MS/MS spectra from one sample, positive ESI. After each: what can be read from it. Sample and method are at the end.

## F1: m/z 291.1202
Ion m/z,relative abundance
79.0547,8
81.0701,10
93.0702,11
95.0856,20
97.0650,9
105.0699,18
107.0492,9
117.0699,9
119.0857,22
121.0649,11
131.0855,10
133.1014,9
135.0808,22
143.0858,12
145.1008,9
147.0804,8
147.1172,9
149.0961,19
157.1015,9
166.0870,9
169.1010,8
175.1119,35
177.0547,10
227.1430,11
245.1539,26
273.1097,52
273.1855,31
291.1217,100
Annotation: Likely formula C14H20O5 ([M+Na]+, ion C14H20NaO5+). RT = 3.5 min.
Peaks: 291.1217 C14H20NaO5+ (precursor); 273.1097 C14H18NaO4+ (loss of H2O); 177.0547 C10H9O3+; 175.1119 C12H15O+; 169.1010 C13H13+; 157.1015 C12H13+; 149.0961 C10H13O+; 147.1172 C11H15+; 147.0804 C10H11O+; 145.1008 C11H13+; 143.0858 C11H11+; 135.0808 C9H11O+; 133.1014 C10H13+; 131.0855 C10H11+; 121.0649 C8H9O+; 119.0857 C9H11+; 117.0699 C9H9+; 107.0492 C7H7O+; 105.0699 C8H9+; 97.0650 C6H9O+; 95.0856 C7H11+; 93.0702 C7H9+; 81.0701 C6H9+; 79.0547 C6H7+

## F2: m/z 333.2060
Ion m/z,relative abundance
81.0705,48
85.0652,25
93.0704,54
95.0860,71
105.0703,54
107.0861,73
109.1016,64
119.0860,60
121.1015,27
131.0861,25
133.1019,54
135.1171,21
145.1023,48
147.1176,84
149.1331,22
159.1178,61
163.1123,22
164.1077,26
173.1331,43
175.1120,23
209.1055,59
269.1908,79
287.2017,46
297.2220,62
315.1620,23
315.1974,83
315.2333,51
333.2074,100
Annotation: Likely formula C20H28O4 ([M+H]+, ion C20H29O4+). RT = 3.5 min.
Peaks: 333.2074 C20H29O4+ (precursor); 287.2017 C19H27O2+ (loss of CH2O2); 269.1908 C19H25O+ (loss of CH2O2 + H2O); 175.1120 C12H15O+; 173.1331 C13H17+; 163.1123 C11H15O+; 159.1178 C12H15+; 149.1331 C11H17+; 147.1176 C11H15+; 145.1023 C11H13+; 135.1171 C10H15+; 133.1019 C10H13+; 131.0861 C10H11+; 121.1015 C9H13+; 119.0860 C9H11+; 109.1016 C8H13+; 107.0861 C8H11+; 105.0703 C8H9+; 95.0860 C7H11+; 93.0704 C7H9+; 85.0652 C5H9O+; 81.0705 C6H9+

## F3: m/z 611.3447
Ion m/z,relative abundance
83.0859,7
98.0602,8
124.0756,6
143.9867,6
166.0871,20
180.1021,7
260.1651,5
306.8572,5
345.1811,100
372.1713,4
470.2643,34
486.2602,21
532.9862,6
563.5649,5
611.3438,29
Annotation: Likely formula C33H46N4O7 ([M+H]+, ion C33H47N4O7+). Likely class: Tetrapyrroles and derivatives. RT = 3.5 min.
Chance of each structure for C33H46N4O7 [M+H]+: CCC1C(C=C2NC(Cc3[nH]c(CC4NC(=O)C(C(C)O)=C4C)c(C)c3CCC(=O)O)=C(CCC(=O)O)C2C)NC(=O)C1C, p=0.09; CCC1C(CC2=NC(Cc3[nH]c(CC4NC(=O)C(CCO)=C4C)c(C)c3CCC(=O)O)C(CCC(=O)O)=C2C)NC(=O)C1C (in silico), p=0.07; CCC1=C(C)C(Cc2[nH]c(Cc3[nH]c(CC4NC(=O)C(C)C4CCO)c(C)c3CCC(=O)O)c(CCC(=O)O)c2C)NC1=O (in silico), p=0.04; none of these, p=0.80
Peaks: 611.3438 C33H47N4O7+ (precursor); 486.2602 C26H36N3O6+; 470.2643 C26H36N3O5+; 345.1811 C19H25N2O4+; 260.1651 C16H22NO2+; 180.1021 C10H14NO2+; 166.0871 C9H12NO2+; 124.0756 C7H10NO+; 98.0602 C5H8NO+; 83.0859 C6H11+

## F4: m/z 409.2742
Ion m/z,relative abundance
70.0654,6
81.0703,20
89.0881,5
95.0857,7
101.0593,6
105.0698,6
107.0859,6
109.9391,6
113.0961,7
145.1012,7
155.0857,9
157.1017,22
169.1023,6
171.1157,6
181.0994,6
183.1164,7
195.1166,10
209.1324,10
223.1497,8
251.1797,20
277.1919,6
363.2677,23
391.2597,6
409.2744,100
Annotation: Fragments with one fitting formula: 157.1017 C12H13+, 155.0857 C12H11+, 145.1012 C11H13+, 113.0961 C7H13O+, 107.0859 C8H11+, 105.0698 C8H9+, 95.0857 C7H11+, 81.0703 C6H9+, 70.0654 C4H8N+. Possible markers: 70.0654 (proline immonium). RT = 3.5 min

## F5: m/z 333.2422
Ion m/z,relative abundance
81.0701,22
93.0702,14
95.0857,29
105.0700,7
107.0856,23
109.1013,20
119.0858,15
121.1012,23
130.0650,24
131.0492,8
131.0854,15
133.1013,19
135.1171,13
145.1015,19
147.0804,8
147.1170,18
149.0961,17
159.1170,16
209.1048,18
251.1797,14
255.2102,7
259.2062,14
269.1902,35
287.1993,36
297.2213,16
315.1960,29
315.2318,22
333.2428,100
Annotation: Ion formula C21H33O3+; adduct and structure open. Likely class: Steroids and steroid derivatives. RT = 3.5 min.
Chance of each structure for C21H32O3 [M+H]+: Alfaxalone, CC(=O)C1CCC2C3CCC4CC(O)CCC4(C)C3C(=O)CC12C, p=0.14; 5beta-dihydrodeoxycorticosterone, CC12CCC(=O)CC1CCC1C2CCC2(C)C(C(=O)CO)CCC12, p=0.10; CC(O)C1CCC2C3C(=O)C=C4CC(O)CCC4(C)C3CCC12C, p=0.07; oxymetholone, CC12CC(=CO)C(=O)CC1CCC1C2CCC2(C)C1CCC2(C)O, p=0.05; none of these, p=0.64
Peaks: 333.2428 C21H33O3+ (precursor); 315.2318 C21H31O2+ (loss of H2O); 297.2213 C21H29O+ (loss of 2 H2O); 269.1902 C19H25O+ (loss of C2H8O2); 259.2062 C18H27O+ (loss of C3H6O2); 255.2102 C19H27+ (loss of C2H6O3); 251.1797 C19H23+ (loss of C2H10O3); 159.1170 C12H15+; 149.0961 C10H13O+; 147.1170 C11H15+; 147.0804 C10H11O+; 145.1015 C11H13+; 135.1171 C10H15+; 133.1013 C10H13+; 131.0854 C10H11+; 131.0492 C9H7O+; 121.1012 C9H13+; 119.0858 C9H11+; 109.1013 C8H13+; 107.0856 C8H11+; 105.0700 C8H9+; 95.0857 C7H11+; 93.0702 C7H9+; 81.0701 C6H9+

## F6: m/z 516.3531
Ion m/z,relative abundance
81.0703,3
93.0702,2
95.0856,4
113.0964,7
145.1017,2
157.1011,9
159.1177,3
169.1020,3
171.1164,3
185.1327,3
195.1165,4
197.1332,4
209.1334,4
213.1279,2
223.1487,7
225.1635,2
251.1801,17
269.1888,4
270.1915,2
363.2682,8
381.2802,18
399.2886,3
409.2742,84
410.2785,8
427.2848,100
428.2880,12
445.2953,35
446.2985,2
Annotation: Likely formula C27H46O8 ([M+NH4]+, ion C27H50NO8+). Likely class: Steroids and steroid derivatives. RT = 3.5 min.
Peaks: 445.2953 C27H41O5+ (loss of H9NO3); 427.2848 C27H39O4+ (loss of H11NO4); 381.2802 C26H37O2+; 251.1801 C19H23+; 223.1487 C17H19+; 195.1165 C15H15+; 157.1011 C12H13+; 113.0964 C7H13O+

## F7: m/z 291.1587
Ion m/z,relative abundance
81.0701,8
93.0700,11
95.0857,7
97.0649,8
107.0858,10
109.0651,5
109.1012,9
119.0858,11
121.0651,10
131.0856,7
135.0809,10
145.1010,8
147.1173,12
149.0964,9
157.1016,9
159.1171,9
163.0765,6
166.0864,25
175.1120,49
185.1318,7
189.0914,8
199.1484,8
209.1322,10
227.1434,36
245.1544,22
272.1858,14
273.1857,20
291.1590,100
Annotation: Tentative composition C17H23O4+. RT = 3.5 min.
Peaks: 291.1590 C17H23O4+ (precursor); 245.1544 C16H21O2+ (loss of CH2O2); 227.1434 C16H19O+ (loss of CH2O2 + H2O); 209.1322 C16H17+ (loss of CH6O4); 199.1484 C15H19+ (loss of C2H4O4); 189.0914 C12H13O2+; 185.1318 C14H17+; 175.1120 C12H15O+; 163.0765 C10H11O2+; 159.1171 C12H15+; 157.1016 C12H13+; 149.0964 C10H13O+; 147.1173 C11H15+; 145.1010 C11H13+; 135.0809 C9H11O+; 131.0856 C10H11+; 121.0651 C8H9O+; 119.0858 C9H11+; 109.1012 C8H13+; 109.0651 C7H9O+; 107.0858 C8H11+; 97.0649 C6H9O+; 95.0857 C7H11+; 93.0700 C7H9+; 81.0701 C6H9+

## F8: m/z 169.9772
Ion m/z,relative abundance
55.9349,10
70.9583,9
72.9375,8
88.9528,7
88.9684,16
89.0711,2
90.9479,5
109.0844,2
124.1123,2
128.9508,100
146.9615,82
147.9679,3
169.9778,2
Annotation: Reads as inorganic or metal-containing ion. RT = 3.5 min

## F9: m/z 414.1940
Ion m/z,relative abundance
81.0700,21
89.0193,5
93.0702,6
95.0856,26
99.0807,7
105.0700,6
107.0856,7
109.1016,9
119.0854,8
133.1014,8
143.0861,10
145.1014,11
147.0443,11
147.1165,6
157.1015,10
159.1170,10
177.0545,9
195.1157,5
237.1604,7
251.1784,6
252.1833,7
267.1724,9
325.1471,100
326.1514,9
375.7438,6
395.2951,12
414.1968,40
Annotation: Tentative composition C20H32NO6S+. This scan alone may not settle the call. RT = 3.5 min.
Peaks: 414.1968 C20H32NO6S+ (precursor); 325.1471 C17H25O4S+ (loss of C3H7NO2); 177.0545 C10H9O3+; 159.1170 C12H15+; 157.1015 C12H13+; 147.1165 C11H15+; 147.0443 C9H7O2+; 145.1014 C11H13+; 143.0861 C11H11+; 133.1014 C10H13+; 119.0854 C9H11+; 109.1016 C8H13+; 107.0856 C8H11+; 105.0700 C8H9+; 99.0807 C6H11O+; 95.0856 C7H11+; 93.0702 C7H9+; 81.0700 C6H9+

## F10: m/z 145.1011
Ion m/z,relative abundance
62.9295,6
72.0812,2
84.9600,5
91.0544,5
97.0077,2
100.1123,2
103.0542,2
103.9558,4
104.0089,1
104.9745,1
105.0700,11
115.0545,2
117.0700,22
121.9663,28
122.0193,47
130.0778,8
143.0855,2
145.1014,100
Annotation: Ion formula C11H13+; adduct and structure open. This scan alone may not settle the call. RT = 3.5 min

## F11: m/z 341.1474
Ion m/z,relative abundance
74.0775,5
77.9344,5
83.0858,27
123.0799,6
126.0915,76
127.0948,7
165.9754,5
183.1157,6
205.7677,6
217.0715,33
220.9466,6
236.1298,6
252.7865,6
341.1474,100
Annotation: Tentative composition C17H22N2NaO4+. This scan alone may not settle the call. RT = 3.5 min.
Peaks: 341.1474 C17H22N2NaO4+ (precursor); 217.0715 C10H12NNaO3+•; 126.0915 C7H12NO+; 123.0799 C8H11O+; 83.0858 C6H11+

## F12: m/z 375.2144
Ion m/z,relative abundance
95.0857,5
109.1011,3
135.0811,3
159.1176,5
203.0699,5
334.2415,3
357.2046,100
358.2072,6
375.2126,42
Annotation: [M+Na]+ of C20H32O5; a weak lead is Prostaglandin E2, CCCCCC(O)C=CC1C(O)CC(=O)C1CC=CCCCC(=O)O or something close to it. RT = 3.6 min.
Chance of each structure for C20H32O5 [M+Na]+: Prostaglandin E2, CCCCCC(O)C=CC1C(O)CC(=O)C1CC=CCCCC(=O)O, p=0.34; PGI2, CCCCCC(O)C=CC1C(O)CC2OC(=CCCCC(=O)O)CC21, p=0.27; Prostaglandin H2, CCCCCC(O)C=CC1C2CC(OO2)C1CC=CCCCC(=O)O, p=0.08; none of these, p=0.31
Peaks: 375.2126 C20H32NaO5+ (precursor); 357.2046 C20H30NaO4+ (loss of H2O); 203.0699 C12H11O3+; 159.1176 C12H15+; 95.0857 C7H11+

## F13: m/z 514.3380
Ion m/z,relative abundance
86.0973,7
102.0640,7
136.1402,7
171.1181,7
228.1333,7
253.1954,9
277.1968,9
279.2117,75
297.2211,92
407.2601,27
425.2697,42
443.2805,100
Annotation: Likely formula C27H44O8 ([M+NH4]+, ion C27H48NO8+). RT = 3.6 min.
Peaks: 443.2805 C27H39O5+ (loss of H9NO3); 425.2697 C27H37O4+ (loss of H11NO4); 279.2117 C21H27+; 253.1954 C19H25+

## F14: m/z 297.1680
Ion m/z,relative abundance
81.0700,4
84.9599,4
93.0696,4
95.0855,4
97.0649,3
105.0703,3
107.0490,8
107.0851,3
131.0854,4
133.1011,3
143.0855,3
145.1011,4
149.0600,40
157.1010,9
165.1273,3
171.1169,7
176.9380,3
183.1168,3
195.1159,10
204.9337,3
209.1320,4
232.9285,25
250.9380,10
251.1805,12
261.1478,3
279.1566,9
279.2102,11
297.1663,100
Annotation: Tentative composition C14H26NaO5+. RT = 3.6 min.
Peaks: 297.1663 C14H26NaO5+ (precursor); 279.1566 C14H24NaO4+ (loss of H2O); 171.1169 C13H15+; 165.1273 C11H17O+; 157.1010 C12H13+; 149.0600 C9H9O2+; 145.1011 C11H13+; 143.0855 C11H11+; 133.1011 C10H13+; 131.0854 C10H11+; 107.0851 C8H11+; 107.0490 C7H7O+; 105.0703 C8H9+; 97.0649 C6H9O+; 95.0855 C7H11+; 93.0696 C7H9+; 81.0700 C6H9+

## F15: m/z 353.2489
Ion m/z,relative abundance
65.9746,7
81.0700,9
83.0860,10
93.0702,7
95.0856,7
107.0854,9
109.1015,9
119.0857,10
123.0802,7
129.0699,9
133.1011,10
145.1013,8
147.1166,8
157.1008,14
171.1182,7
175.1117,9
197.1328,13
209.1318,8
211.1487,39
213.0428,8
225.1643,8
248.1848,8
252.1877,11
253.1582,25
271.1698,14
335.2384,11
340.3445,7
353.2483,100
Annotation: Tentative composition C24H33O2+. RT = 3.6 min.
Peaks: 353.2483 C24H33O2+ (precursor); 335.2384 C24H31O+ (loss of H2O); 271.1698 C18H23O2+ (loss of C6H10); 253.1582 C18H21O+; 252.1877 C19H24+•; 225.1643 C17H21+; 211.1487 C16H19+; 209.1318 C16H17+; 197.1328 C15H17+; 175.1117 C12H15O+; 157.1008 C12H13+; 147.1166 C11H15+; 145.1013 C11H13+; 133.1011 C10H13+; 129.0699 C10H9+; 123.0802 C8H11O+; 119.0857 C9H11+; 109.1015 C8H13+; 107.0854 C8H11+; 95.0856 C7H11+; 93.0702 C7H9+; 83.0860 C6H11+; 81.0700 C6H9+

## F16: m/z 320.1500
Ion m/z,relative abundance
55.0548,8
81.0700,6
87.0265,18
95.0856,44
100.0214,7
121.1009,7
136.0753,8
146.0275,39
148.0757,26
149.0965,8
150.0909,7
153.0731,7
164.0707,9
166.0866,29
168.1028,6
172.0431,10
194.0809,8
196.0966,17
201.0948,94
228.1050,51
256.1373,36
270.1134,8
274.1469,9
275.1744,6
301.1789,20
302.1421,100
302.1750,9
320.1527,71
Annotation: Fragments with one fitting formula: 168.1028 C9H14NO2+, 149.0965 C10H13O+, 121.1009 C9H13+, 95.0856 C7H11+, 81.0700 C6H9+, 55.0548 C4H7+. RT = 3.6 min

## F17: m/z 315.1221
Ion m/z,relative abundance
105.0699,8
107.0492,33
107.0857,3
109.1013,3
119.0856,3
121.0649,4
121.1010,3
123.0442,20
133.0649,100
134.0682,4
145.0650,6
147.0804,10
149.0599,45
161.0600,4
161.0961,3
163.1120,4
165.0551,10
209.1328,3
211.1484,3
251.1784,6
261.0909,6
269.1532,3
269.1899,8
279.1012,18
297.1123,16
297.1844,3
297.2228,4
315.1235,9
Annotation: [M+H]+ of C18H18O5; a weak lead is 6-Hydroxyenterolactone, O=C1OCC(Cc2cccc(O)c2)C1Cc1cc(O)ccc1O or something close to it. RT = 3.6 min.
Chance of each structure for C18H18O5 [M+H]+: 5-Hydroxyenterolactone, O=C1OCC(Cc2cccc(O)c2)C1Cc1cc(O)cc(O)c1, p=0.26; 4'-Hydroxyenterolactone, O=C1OCC(Cc2ccc(O)c(O)c2)C1Cc1cccc(O)c1, p=0.10; 4-Hydroxyenterolactone, O=C1OCC(Cc2cccc(O)c2)C1Cc1ccc(O)c(O)c1, p=0.08; 6'-Hydroxyenterolactone, O=C1OCC(Cc2cc(O)ccc2O)C1Cc1cccc(O)c1, p=0.04; 6-Hydroxyenterolactone, O=C1OCC(Cc2cccc(O)c2)C1Cc1cc(O)ccc1O, p=0.04; none of these, p=0.48
Peaks: 315.1235 C18H19O5+ (precursor); 297.1123 C18H17O4+ (loss of H2O); 279.1012 C18H15O3+ (loss of 2 H2O); 261.0909 C18H13O2+ (loss of 3 H2O); 165.0551 C9H9O3+; 163.1120 C11H15O+; 161.0600 C10H9O2+; 149.0599 C9H9O2+; 147.0804 C10H11O+; 145.0650 C10H9O+; 133.0649 C9H9O+; 123.0442 C7H7O2+; 107.0492 C7H7O+; 105.0699 C8H9+

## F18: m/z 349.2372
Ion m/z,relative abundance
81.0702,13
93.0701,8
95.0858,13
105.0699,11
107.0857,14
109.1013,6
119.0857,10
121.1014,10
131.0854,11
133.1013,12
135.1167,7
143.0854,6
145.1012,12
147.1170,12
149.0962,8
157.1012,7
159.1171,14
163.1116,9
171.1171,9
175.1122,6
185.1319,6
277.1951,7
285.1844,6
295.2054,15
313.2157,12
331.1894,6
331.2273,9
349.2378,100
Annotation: [M+H]+ of C21H32O4; probably Alfadolone, CC12CC(=O)C3C(CCC4CC(O)CCC43C)C1CCC2C(=O)CO or a near isomer. RT = 3.6 min.
Chance of each structure for C21H32O4 [M+H]+: Alfadolone, CC12CC(=O)C3C(CCC4CC(O)CCC43C)C1CCC2C(=O)CO, p=0.44; CC(=O)C1CCC2C3CCC4CC(O)C(O)CC4(C)C3C(=O)CC12C, p=0.14; CC(=O)C1(O)CCC2C3CCC4CC(O)CCC4(C)C3C(=O)CC21C, p=0.13; CC1(O)CCC2C(C1)C(=O)CC1C2CCC2(C)C(C(=O)CO)CCC12, p=0.07; none of these, p=0.22
Peaks: 349.2378 C21H33O4+ (precursor); 331.2273 C21H31O3+ (loss of H2O); 313.2157 C21H29O2+ (loss of 2 H2O); 295.2054 C21H27O+ (loss of 3 H2O); 285.1844 C19H25O2+ (loss of C2H8O2); 277.1951 C21H25+ (loss of H8O4); 185.1319 C14H17+; 175.1122 C12H15O+; 171.1171 C13H15+; 163.1116 C11H15O+; 159.1171 C12H15+; 157.1012 C12H13+; 149.0962 C10H13O+; 147.1170 C11H15+; 145.1012 C11H13+; 143.0854 C11H11+; 135.1167 C10H15+; 133.1013 C10H13+; 131.0854 C10H11+; 121.1014 C9H13+; 119.0857 C9H11+; 109.1013 C8H13+; 107.0857 C8H11+; 105.0699 C8H9+; 95.0858 C7H11+; 93.0701 C7H9+; 81.0702 C6H9+

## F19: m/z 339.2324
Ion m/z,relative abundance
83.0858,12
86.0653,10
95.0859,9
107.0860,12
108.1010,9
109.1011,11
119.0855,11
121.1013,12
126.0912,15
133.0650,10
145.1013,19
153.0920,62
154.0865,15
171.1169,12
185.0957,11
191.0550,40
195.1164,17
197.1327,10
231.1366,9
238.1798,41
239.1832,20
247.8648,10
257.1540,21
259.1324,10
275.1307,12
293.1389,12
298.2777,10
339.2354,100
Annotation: Fragments with one fitting formula: 171.1169 C13H15+, 145.1013 C11H13+, 121.1013 C9H13+, 119.0855 C9H11+, 109.1011 C8H13+, 107.0860 C8H11+, 95.0859 C7H11+, 83.0858 C6H11+. RT = 3.6 min

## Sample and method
Source: Rattus norvegicus
Mass spectrometer: Q Exactive
Preparation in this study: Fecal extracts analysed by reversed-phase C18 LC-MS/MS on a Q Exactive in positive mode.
Sample metadata: setting: chronic disruption of rhythms; treatment: prebiotic diet; material: feces
Dataset: ONR Primary - Rat - fecal
Accession: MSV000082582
